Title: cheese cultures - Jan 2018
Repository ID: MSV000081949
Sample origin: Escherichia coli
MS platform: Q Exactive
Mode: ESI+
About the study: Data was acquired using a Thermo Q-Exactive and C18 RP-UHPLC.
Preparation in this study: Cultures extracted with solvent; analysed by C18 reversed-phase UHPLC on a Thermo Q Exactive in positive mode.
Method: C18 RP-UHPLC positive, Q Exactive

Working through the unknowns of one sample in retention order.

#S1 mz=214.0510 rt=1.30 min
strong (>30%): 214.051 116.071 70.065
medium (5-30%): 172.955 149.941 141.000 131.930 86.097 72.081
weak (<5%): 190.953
Likely metal adduct ion. This scan alone may not settle the call.

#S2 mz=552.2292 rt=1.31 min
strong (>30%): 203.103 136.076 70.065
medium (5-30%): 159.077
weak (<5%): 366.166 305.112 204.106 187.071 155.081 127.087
Tentatively CC(NC(=O)C(N)CC(=O)O)C(=O)NC(Cc1ccc(O)cc1)C(=O)N1CCCC1C(=O)NC(CO)C(=O)O or a related isomer (C24H33N5O10, [M+H]+). Class: Polypeptides.
Peak assignments: 70.065: C4H8N+ | 136.076: C8H10NO+ | 155.081: C7H11N2O2+ | 159.077: C6H11N2O3+ | 203.103: C8H15N2O4+ | 366.166: C17H24N3O6+
Ranked candidates for C24H33N5O10 [M+H]+: CC(NC(=O)C(N)CC(=O)O)C(=O)NC(Cc1ccc(O)cc1)C(=O)N1CCCC1C(=O)NC(CO)C(=O)O 0.24 | NCC(=O)NC(CCC(=O)O)C(=O)NC(Cc1ccc(O)cc1)C(=O)N1CCCC1C(=O)NC(CO)C(=O)O (in silico) 0.03 | other 0.73

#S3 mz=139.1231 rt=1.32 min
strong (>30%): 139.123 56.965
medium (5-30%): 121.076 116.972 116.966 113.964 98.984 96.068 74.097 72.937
Best ion formula, uncertain: C8H15N2+. Possibly formed in the source.

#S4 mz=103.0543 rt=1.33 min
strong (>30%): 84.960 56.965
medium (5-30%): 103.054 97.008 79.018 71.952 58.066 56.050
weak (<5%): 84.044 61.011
Best ion formula, uncertain: C8H7+. This spectrum alone may not be enough to confirm it. Some main peaks are unassigned, so the spectrum may be mixed.

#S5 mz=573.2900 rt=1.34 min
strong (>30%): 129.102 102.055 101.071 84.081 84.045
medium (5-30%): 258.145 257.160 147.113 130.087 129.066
Small ions: 147.113 C6H15N2O2+, 130.087 C6H12NO2+, 129.102 C6H13N2O+, 129.066 C5H9N2O2+, 102.055 C4H8NO2+, 101.071 C4H9N2O+, 84.081 C5H10N+, 84.045 C4H6NO+.

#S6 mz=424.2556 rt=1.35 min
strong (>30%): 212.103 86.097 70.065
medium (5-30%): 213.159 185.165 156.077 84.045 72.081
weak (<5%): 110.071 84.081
Best ion formula, uncertain: C20H34N5O5+.
Peak assignments: 70.065: C4H8N+ | 72.081: C4H10N+ | 84.045: C4H6NO+ | 86.097: C5H12N+ | 156.077: C6H10N3O2+ | 185.165: C10H21N2O+ | 212.103: C9H14N3O3+ | 213.159: C11H21N2O2+

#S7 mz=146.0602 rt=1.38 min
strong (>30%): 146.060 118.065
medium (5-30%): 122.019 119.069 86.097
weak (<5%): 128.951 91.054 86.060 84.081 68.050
The ion is C9H8NO+. Class: Indoles and derivatives. This scan alone may not settle the call.
Peak assignments: 91.054: C7H7+ | 118.065: C8H8N+ | 146.060: C9H8NO+ (precursor)

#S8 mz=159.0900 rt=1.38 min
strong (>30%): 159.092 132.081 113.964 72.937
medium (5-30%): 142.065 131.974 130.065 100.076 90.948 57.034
Ion C10H11N2+, likely [M+H]+ of C10H10N2; structure open.

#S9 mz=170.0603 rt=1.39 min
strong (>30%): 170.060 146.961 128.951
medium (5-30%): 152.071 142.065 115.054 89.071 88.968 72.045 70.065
The ion is C11H8NO+.

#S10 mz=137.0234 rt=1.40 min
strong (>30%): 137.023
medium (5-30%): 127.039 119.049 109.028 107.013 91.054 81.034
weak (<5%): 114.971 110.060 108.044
The ion is C7H5O3+.

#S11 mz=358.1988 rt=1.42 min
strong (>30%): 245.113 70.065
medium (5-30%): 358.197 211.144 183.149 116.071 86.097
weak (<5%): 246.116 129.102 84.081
Tentatively Ile-Pro-Glu, CCC(C)C(N)C(=O)N1CCCC1C(=O)NC(CCC(=O)O)C(=O)O or a related isomer (C16H27N3O6, [M+H]+).
Peak assignments: 70.065: C4H8N+ | 84.081: C5H10N+ | 86.097: C5H12N+ | 116.071: C5H10NO2+ | 129.102: C6H13N2O+ | 183.149: C10H19N2O+ | 211.144: C11H19N2O2+ | 245.113: C10H17N2O5+ | 358.197: C16H28N3O6+ (precursor)
Ranked candidates for C16H27N3O6 [M+H]+: Ile-Pro-Glu, CCC(C)C(N)C(=O)N1CCCC1C(=O)NC(CCC(=O)O)C(=O)O 0.12 | Leu-Pro-Glu, CC(C)CC(N)C(=O)N1CCCC1C(=O)NC(CCC(=O)O)C(=O)O 0.10 | other 0.78

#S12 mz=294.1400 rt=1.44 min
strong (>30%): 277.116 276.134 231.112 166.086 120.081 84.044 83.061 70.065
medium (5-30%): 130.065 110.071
Small ions: 110.071 C5H8N3+, 84.044 C4H6NO+, 83.061 C4H7N2+, 70.065 C4H8N+.

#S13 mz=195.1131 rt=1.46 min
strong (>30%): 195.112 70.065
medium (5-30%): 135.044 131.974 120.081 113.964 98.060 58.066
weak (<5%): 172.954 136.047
Tentatively O=C1C2CCCN2C(=O)C2CCCN12 or a related isomer (C10H14N2O2, [M+H]+). Class: Carboxylic acids and derivatives.
Peak assignments: 58.066: C3H8N+ | 70.065: C4H8N+ | 98.060: C5H8NO+ | 120.081: C8H10N+ | 135.044: C8H7O2+ | 195.112: C10H15N2O2+ (precursor)
Ranked candidates for C10H14N2O2 [M+H]+: O=C1C2CCCN2C(=O)C2CCCN12 0.61 | C=CCC1NC(=O)C2CCCN2C1=O 0.09 | other 0.30

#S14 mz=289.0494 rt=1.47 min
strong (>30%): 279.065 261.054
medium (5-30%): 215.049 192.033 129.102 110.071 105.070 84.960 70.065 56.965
Neutral losses: CO to 261.054, C2H2O3 to 215.049. Small ions: 105.070 C8H9+, 70.065 C4H8N+.

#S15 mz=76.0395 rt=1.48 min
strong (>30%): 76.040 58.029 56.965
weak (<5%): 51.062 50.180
Best ion formula, uncertain: C2H6NO2+.

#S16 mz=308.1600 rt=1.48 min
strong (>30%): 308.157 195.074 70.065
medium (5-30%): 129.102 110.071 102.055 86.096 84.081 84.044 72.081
Ion C13H23N3NaO4+, likely [M+Na]+ of C13H23N3O4; structure open.
Peak assignments: 70.065: C4H8N+ | 72.081: C4H10N+ | 84.044: C4H6NO+ | 84.081: C5H10N+ | 86.096: C5H12N+ | 102.055: C4H8NO2+ | 110.071: C5H8N3+ | 129.102: C6H13N2O+ | 195.074: C7H12N2NaO3+ | 308.157: C13H23N3NaO4+ (precursor)

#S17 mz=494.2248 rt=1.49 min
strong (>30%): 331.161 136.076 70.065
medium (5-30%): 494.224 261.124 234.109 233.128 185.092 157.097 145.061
Tentatively CC(NC(=O)CNC(=O)C(CO)NC(=O)C1CCCN1C(=O)C(N)Cc1ccc(O)cc1)C(=O)O or a related isomer (C22H31N5O8, [M+H]+). Class: Polypeptides.
Peak assignments: 70.065: C4H8N+ | 136.076: C8H10NO+ | 145.061: C5H9N2O3+ | 157.097: C7H13N2O2+ | 185.092: C8H13N2O3+ | 233.128: C13H17N2O2+ | 234.109: C8H16N3O5+ | 261.124: C14H17N2O3+ | 331.161: C13H23N4O6+ | 494.224: C22H32N5O8+ (precursor)
Ranked candidates for C22H31N5O8 [M+H]+: CC(NC(=O)CNC(=O)C(CO)NC(=O)C1CCCN1C(=O)C(N)Cc1ccc(O)cc1)C(=O)O 0.44 | other 0.56

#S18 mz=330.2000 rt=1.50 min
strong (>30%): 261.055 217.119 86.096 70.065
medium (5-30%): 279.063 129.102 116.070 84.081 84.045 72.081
Ion C15H28N3O5+, likely [M+H]+ of C15H27N3O5; structure open.
Peak assignments: 70.065: C4H8N+ | 72.081: C4H10N+ | 84.045: C4H6NO+ | 84.081: C5H10N+ | 86.096: C5H12N+ | 116.070: C5H10NO2+ | 129.102: C6H13N2O+ | 217.119: C9H17N2O4+
Ranked candidates for C15H27N3O5 [M+H]+: Ile-Pro-Thr, CCC(C)C(N)C(=O)N1CCCC1C(=O)NC(C(=O)O)C(C)O 0.07 | Leu-Pro-Thr, CC(C)CC(N)C(=O)N1CCCC1C(=O)NC(C(=O)O)C(C)O 0.03 | other 0.90

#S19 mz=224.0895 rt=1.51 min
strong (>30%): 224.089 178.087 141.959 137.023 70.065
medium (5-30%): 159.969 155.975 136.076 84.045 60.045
Small ions: 84.045 C4H6NO+, 70.065 C4H8N+, 60.045 C2H6NO+.

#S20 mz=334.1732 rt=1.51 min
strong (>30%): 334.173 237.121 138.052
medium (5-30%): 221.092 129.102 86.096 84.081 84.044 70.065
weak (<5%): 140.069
Tentatively Val-pro-pro, CC(C)C(N)C(=O)N1CCCC1C(=O)N1CCCC1C(=O)O or a related isomer (C15H25N3O4, [M+Na]+).
Peak assignments: 70.065: C4H8N+ | 84.044: C4H6NO+ | 84.081: C5H10N+ | 86.096: C5H12N+ | 129.102: C6H13N2O+ | 138.052: C5H9NNaO2+ | 140.069: C5H11NNaO2+ | 221.092: C11H13N2O3+ | 237.121: C10H18N2NaO3+ | 334.173: C15H25N3NaO4+ (precursor)
Ranked candidates for C15H25N3O4 [M+Na]+: Val-pro-pro, CC(C)C(N)C(=O)N1CCCC1C(=O)N1CCCC1C(=O)O 0.60 | other 0.40

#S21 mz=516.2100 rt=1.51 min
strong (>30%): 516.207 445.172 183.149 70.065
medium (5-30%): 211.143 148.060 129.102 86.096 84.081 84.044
Ranked ion formulas (unconfirmed): C22H35N3O9P+ (score 0.20, explains 88%). Small ions: 86.096 C5H12N+, 84.081 C5H10N+, 84.044 C4H6NO+, 70.065 C4H8N+.

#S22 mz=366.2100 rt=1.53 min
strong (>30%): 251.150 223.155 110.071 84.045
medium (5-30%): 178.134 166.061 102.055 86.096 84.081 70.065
Small ions: 110.071 C5H8N3+, 102.055 C4H8NO2+, 86.096 C5H12N+, 84.081 C5H10N+, 84.045 C4H6NO+, 70.065 C4H8N+.

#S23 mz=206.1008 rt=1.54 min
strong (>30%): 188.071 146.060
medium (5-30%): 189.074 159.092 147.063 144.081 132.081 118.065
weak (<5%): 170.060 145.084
Likely Tryptophan, NC(Cc1c[nH]c2ccccc12)C(=O)O (C11H12N2O2, [M+H]+). Class: Indoles and derivatives. The selected precursor is its M+1 isotope peak.

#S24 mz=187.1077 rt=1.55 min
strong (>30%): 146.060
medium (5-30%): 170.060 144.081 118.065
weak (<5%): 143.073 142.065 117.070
No annotation.

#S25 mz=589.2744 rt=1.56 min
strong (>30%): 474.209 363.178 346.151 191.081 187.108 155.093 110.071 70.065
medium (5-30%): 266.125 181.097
Ion C26H37N8O8+, likely [M+H]+ of C26H36N8O8; structure open.
Peak assignments: 70.065: C4H8N+ | 110.071: C5H8N3+ | 155.093: C6H11N4O+ | 181.097: C9H13N2O2+ | 187.108: C8H15N2O3+ | 191.081: C10H11N2O2+ | 474.209: C21H28N7O6+
Ranked candidates for C26H36N8O8 [M+H]+: NC(=O)CCC(NC(=O)C(Cc1cnc[nH]1)NC(=O)C1CCCN1C(=O)C1CCC(=O)N1)C(=O)N1CCCC1C(=O)O (in silico) 0.14 | other 0.86

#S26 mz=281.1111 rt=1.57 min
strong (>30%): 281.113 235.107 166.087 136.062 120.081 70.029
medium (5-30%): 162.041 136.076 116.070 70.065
Best ion formula, uncertain: C11H18N2NaO5+. Another ion of the same compound would help confirm this.
Peak assignments: 70.029: C3H4NO+ | 70.065: C4H8N+ | 116.070: C5H10NO2+ | 120.081: C8H10N+ | 136.076: C8H10NO+ | 166.087: C9H12NO2+ | 281.113: C11H18N2NaO5+ (precursor)

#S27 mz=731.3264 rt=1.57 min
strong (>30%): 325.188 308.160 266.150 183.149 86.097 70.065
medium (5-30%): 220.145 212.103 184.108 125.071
Small ions: 125.071 C6H9N2O+, 86.097 C5H12N+, 70.065 C4H8N+.

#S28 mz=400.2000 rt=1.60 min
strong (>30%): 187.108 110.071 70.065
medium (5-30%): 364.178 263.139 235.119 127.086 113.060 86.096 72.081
Tentatively NC(Cc1cnc[nH]1)C(=O)N1CCCC1C(=O)NC(Cc1ccccc1)C(=O)O or a related isomer (C20H25N5O4, [M+H]+). Class: Polypeptides.
Peak assignments: 70.065: C4H8N+ | 72.081: C4H10N+ | 86.096: C5H12N+ | 110.071: C5H8N3+ | 113.060: C6H9O2+ | 127.086: C6H11N2O+ | 187.108: C8H15N2O3+ | 235.119: C11H15N4O2+ | 263.139: C14H19N2O3+ | 364.178: C20H22N5O2+
Ranked candidates for C20H25N5O4 [M+H]+: NC(Cc1cnc[nH]1)C(=O)N1CCCC1C(=O)NC(Cc1ccccc1)C(=O)O 0.55 | other 0.45

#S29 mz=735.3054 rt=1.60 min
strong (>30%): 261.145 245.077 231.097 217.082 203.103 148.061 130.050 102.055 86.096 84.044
Small ions: 148.061 C5H10NO4+, 130.050 C5H8NO3+, 102.055 C4H8NO2+, 86.096 C5H12N+, 84.044 C4H6NO+.

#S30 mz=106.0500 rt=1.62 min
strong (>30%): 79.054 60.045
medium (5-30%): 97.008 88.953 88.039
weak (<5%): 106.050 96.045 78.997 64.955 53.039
[M+H]+ of C3H7NO3; best candidate, uncertain: SERINE, NC(CO)C(=O)O. This spectrum alone may not be enough to confirm it.
Peak assignments: 60.045: C2H6NO+ | 88.039: C3H6NO2+ | 106.050: C3H8NO3+ (precursor)
Ranked candidates for C3H7NO3 [M+H]+: SERINE, NC(CO)C(=O)O 0.61 | other 0.39

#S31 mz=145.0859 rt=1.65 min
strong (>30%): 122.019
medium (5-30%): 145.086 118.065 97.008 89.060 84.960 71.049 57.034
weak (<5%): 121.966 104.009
The ion is C7H13O3+. Some main peaks are unassigned, so the spectrum may be mixed.

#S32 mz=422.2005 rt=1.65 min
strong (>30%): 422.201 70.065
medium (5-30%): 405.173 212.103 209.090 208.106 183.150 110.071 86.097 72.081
Neutral losses: NH3 to 405.173. Small ions: 110.071 C5H8N3+, 86.097 C5H12N+, 72.081 C4H10N+, 70.065 C4H8N+.

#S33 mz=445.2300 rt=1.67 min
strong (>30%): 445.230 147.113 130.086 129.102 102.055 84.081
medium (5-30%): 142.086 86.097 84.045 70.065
Ranked ion formulas (unconfirmed): C19H33N4O8+ (score 0.09, explains 92%). Small ions: 147.113 C6H15N2O2+, 142.086 C7H12NO2+, 130.086 C6H12NO2+, 129.102 C6H13N2O+, 102.055 C4H8NO2+, 86.097 C5H12N+, 84.081 C5H10N+, 84.045 C4H6NO+, 70.065 C4H8N+.

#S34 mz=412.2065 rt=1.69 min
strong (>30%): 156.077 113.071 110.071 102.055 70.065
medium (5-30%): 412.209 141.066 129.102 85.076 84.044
Small ions: 156.077 C6H10N3O2+, 141.066 C6H9N2O2+, 129.102 C6H13N2O+, 113.071 C5H9N2O+, 110.071 C5H8N3+, 102.055 C4H8NO2+, 85.076 C4H9N2+, 84.044 C4H6NO+, 70.065 C4H8N+.
